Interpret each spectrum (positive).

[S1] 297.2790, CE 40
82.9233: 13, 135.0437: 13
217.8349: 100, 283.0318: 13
Best ion formula, uncertain: C19H37O2+. Some main peaks are unassigned, so the spectrum may be mixed. The spectrum may be mixed. Retention 0.1 min.

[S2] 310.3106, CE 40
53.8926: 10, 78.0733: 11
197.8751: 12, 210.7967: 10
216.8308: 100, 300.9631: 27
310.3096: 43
Best ion formula, uncertain: C20H40NO+. A better scan would help confirm this. Some main peaks are unassigned, so the spectrum may be mixed. Retention 0.3 min.

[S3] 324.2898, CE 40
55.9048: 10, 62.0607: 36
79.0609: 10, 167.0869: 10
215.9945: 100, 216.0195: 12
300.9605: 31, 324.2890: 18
Best ion formula, uncertain: C20H38NO2+. Some main peaks are unassigned, so the spectrum may be mixed. Retention 0.3 min.

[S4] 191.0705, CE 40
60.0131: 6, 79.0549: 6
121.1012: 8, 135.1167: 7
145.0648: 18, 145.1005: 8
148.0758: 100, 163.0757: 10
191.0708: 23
Best ion formula, uncertain: C11H11O3+. Another ion of the same compound would help confirm this. The spectrum may be mixed. Retention 0.1 min.

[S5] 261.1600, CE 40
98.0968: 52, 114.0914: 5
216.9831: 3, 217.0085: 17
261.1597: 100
Best ion formula, uncertain: C15H21N2O2+. Estimated probability 0.80. Retention 0.2 min.
Peak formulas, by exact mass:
261.1597 C15H21N2O2+ precursor
114.0914 C6H12NO+
98.0968 C6H12N+

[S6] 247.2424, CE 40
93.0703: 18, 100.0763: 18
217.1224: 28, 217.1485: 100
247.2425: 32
Best ion formula, uncertain: C18H31+. A better scan would help confirm this. The spectrum may be mixed. Retention 0.1 min.

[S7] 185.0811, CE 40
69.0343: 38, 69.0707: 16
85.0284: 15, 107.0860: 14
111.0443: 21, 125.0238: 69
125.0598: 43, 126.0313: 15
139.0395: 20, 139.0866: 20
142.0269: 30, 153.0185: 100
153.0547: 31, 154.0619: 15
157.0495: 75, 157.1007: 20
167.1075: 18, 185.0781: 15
C9H13O4+; most likely C9H12O4 as [M+H]+. No structure assigned. Estimated probability 0.79. The spectrum may be mixed. Retention 0.1 min.
Peak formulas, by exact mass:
157.0495 C7H9O4+ (loss of C2H4)
154.0619 C8H10O3+•
153.0547 C8H9O3+ (loss of CH4O)
142.0269 C6H6O4+•
139.0395 C7H7O3+ (loss of C2H6O)
126.0313 C6H6O3+•
125.0598 C7H9O2+ (loss of C2H4O2)
125.0238 C6H5O3+ (loss of C3H8O)
111.0443 C6H7O2+ (loss of C3H6O2)
107.0860 C8H11+ (loss of CH2O4)
85.0284 C4H5O2+
69.0707 C5H9+
69.0343 C4H5O+

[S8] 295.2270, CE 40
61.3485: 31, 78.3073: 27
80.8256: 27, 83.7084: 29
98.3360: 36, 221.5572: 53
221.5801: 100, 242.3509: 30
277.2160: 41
Best ion formula, uncertain: C18H31O3+. A better scan would help confirm this. Some main peaks are unassigned, so the spectrum may be mixed. The spectrum may be mixed. Retention 0.2 min.

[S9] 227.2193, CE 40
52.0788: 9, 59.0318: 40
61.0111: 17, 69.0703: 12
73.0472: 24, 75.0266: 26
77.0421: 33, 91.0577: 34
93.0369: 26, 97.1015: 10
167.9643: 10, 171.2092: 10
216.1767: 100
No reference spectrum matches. No confident formula. The spectrum may be mixed. Retention 0.1 min.

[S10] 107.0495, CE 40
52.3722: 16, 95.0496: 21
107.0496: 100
Ion formula C7H7O+; adduct and structure open. A better scan would help confirm this. Estimated probability 0.90. Retention 0.2 min.

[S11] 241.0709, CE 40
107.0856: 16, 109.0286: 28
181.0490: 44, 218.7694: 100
Ion formula C11H13O6+; adduct and structure open. A better scan would help confirm this. The spectrum may be mixed. Retention 0.1 min.

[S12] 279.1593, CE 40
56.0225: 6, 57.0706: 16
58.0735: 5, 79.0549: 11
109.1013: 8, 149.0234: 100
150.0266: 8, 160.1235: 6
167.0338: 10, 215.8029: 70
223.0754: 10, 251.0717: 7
C16H23O4+; most likely C16H22O4 as [M+H]+. No structure assigned. Likely class: Benzene and substituted derivatives. Estimated probability 0.74. Retention 0.2 min.
Peak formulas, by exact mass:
167.0338 C8H7O4+
149.0234 C8H5O3+
109.1013 C8H13+
79.0549 C6H7+
57.0706 C4H9+
Possible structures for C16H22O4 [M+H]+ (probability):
Octyl hydrogen phthalate, CCCCCCCCOC(=O)c1ccccc1C(=O)O, p=19%
Diisobutyl phthalate, CC(C)COC(=O)c1ccccc1C(=O)OCC(C)C, p=8%
Dibutyl phthalate, CCCCOC(=O)c1ccccc1C(=O)OCCCC, p=6%
other, p=67%

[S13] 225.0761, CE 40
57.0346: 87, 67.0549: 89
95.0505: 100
Best ion formula, uncertain: C11H13O5+. Estimated probability 0.71. The spectrum may be mixed. Retention 0.1 min.
Peak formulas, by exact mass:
67.0549 C5H7+
57.0346 C3H5O+
Possible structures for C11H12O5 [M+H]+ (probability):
C=C1CC(=O)C(OC(=O)C=CC(=O)OC)C1, p=28%
other, p=72%

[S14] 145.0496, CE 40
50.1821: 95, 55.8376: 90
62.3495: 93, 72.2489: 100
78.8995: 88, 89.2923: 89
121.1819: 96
Ion formula C6H9O4+; adduct and structure open. A better scan would help confirm this. Some main peaks are unassigned, so the spectrum may be mixed. Retention 0.3 min.

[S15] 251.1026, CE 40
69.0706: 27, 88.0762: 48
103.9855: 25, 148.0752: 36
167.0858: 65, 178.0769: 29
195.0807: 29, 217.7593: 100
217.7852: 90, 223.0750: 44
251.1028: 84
Best ion formula, uncertain: C12H15N2O4+. Another ion of the same compound would help confirm this. The spectrum may be mixed. Retention 0.1 min.

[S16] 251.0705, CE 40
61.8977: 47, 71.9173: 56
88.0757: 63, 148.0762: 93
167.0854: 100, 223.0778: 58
Best ion formula, uncertain: C16H11O3+. May be an in-source fragment. The spectrum may be mixed. Retention 0.2 min.

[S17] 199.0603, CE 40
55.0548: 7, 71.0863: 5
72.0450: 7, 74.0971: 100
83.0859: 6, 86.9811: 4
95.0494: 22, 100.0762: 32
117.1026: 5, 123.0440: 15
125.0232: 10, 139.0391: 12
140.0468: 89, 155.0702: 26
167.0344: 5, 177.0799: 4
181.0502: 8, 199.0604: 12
Likely Syringic acid, COc1cc(C(=O)O)cc(OC)c1O (C9H10O5, [M+H]+). Likely class: Benzene and substituted derivatives. Estimated probability 0.75. The spectrum may be mixed. Retention 0.1 min.
Peak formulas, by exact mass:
199.0604 C9H11O5+ precursor
181.0502 C9H9O4+ (loss of H2O)
167.0344 C8H7O4+ (loss of CH4O)
155.0702 C8H11O3+ (loss of CO2)
140.0468 C7H8O3+•
139.0391 C7H7O3+ (loss of C2H4O2)
125.0232 C6H5O3+ (loss of C3H6O2)
123.0440 C7H7O2+ (loss of C2H4O3)
95.0494 C6H7O+
83.0859 C6H11+
55.0548 C4H7+
Possible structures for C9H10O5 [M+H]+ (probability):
Syringic acid, COc1cc(C(=O)O)cc(OC)c1O, p=75%
3-Hydroxy-4,5-dimethoxybenzoic acid, COc1cc(C(=O)O)cc(O)c1OC, p=5%
other, p=20%

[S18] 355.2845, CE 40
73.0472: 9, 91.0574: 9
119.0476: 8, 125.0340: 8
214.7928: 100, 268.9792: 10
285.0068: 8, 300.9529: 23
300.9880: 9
Ion formula C21H39O4+; adduct and structure open. A better scan would help confirm this. Some main peaks are unassigned, so the spectrum may be mixed. Retention 0.1 min.

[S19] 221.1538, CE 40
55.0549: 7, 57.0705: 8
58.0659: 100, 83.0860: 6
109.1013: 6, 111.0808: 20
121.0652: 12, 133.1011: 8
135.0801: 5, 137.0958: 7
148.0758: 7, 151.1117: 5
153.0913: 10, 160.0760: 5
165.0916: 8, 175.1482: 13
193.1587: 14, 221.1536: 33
Best ion formula, uncertain: C14H21O2+. The spectrum may be mixed. Retention 0.2 min.

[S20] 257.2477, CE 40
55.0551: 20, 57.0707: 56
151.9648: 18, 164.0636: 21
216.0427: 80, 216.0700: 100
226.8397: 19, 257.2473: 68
C16H33O2+; most likely C16H32O2 as [M+H]+. No structure assigned. Some main peaks are unassigned, so the spectrum may be mixed. Retention 0.3 min.

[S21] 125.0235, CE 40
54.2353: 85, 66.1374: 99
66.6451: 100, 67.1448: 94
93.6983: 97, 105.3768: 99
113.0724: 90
Best ion formula, uncertain: C6H5O3+. May be an in-source fragment. Some main peaks are unassigned, so the spectrum may be mixed. Retention 0.2 min.

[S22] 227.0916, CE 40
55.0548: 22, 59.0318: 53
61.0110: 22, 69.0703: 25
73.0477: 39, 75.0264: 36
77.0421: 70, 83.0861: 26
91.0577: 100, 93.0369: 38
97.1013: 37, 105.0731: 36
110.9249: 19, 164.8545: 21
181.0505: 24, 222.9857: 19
Best ion formula, uncertain: C11H15O5+. Another ion of the same compound would help confirm this. Some main peaks are unassigned, so the spectrum may be mixed. The spectrum may be mixed. Retention 0.2 min.

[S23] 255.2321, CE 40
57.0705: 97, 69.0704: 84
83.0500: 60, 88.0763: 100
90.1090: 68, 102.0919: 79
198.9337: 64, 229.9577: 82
Best ion formula, uncertain: C16H31O2+. Some main peaks are unassigned, so the spectrum may be mixed. The spectrum may be mixed. Retention 0.1 min.

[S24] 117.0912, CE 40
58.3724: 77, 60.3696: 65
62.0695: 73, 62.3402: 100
Best ion formula, uncertain: C6H13O2+. A better scan would help confirm this. Some main peaks are unassigned, so the spectrum may be mixed. Retention 0.2 min.

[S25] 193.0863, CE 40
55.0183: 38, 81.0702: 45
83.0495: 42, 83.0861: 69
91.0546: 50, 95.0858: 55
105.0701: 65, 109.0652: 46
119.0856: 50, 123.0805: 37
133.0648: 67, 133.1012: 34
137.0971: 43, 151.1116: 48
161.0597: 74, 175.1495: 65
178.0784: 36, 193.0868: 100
Best ion formula, uncertain: C11H13O3+. Estimated probability 0.83. The spectrum may be mixed. Retention 0.1 min.
Peak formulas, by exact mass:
193.0868 C11H13O3+ precursor
161.0597 C10H9O2+ (loss of CH4O)
137.0971 C9H13O+ (loss of C2O2)
133.0648 C9H9O+ (loss of C2H4O2)
123.0805 C8H11O+ (loss of C3H2O2)
119.0856 C9H11+ (loss of C2H2O3)
109.0652 C7H9O+ (loss of C4H4O2)
105.0701 C8H9+ (loss of C3H4O3)
95.0858 C7H11+ (loss of C4H2O3)
91.0546 C7H7+
83.0495 C5H7O+
81.0702 C6H9+
55.0183 C3H3O+

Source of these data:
Source: Triticum aestivum
Acquired on: Thermo Q Exactive HF-X Orbitrap
Sample: strain: Zhoumai 22; extract: 80% methanol; method: positive polarity, C18; material: grain; sample source: wheat grains; cultivar: ZM22
Project: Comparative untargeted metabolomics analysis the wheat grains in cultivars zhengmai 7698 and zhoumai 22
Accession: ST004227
